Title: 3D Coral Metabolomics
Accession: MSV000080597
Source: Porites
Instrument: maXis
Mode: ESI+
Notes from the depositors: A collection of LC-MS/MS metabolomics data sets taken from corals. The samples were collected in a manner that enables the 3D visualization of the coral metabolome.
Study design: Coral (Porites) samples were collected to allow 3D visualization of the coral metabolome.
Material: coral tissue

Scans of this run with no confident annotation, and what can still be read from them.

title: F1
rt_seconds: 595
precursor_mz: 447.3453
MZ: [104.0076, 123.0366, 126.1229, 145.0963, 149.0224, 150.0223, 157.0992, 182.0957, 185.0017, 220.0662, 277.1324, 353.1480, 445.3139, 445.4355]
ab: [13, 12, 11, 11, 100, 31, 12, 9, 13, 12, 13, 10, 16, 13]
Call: Ion formula probably C28H47O4+. Some main peaks are unassigned, so the spectrum may be mixed.

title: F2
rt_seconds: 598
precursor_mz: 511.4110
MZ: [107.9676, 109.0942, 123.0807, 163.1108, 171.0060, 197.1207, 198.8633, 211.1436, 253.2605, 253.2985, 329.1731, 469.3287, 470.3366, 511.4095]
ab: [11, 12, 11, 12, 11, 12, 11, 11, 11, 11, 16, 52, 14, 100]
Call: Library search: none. Formula: undetermined.

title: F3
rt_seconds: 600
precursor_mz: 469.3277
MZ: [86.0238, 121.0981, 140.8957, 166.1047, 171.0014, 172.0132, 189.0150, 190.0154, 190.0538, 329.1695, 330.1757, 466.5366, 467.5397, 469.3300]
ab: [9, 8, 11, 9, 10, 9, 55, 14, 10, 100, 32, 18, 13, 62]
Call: Ion formula probably C28H46NaO4+.

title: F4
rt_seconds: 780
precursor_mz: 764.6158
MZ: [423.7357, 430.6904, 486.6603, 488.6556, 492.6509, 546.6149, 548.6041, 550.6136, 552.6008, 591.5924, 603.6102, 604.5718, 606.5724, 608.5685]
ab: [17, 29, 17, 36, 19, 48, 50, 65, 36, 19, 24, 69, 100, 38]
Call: Ion formula probably C42H87NO8P+.
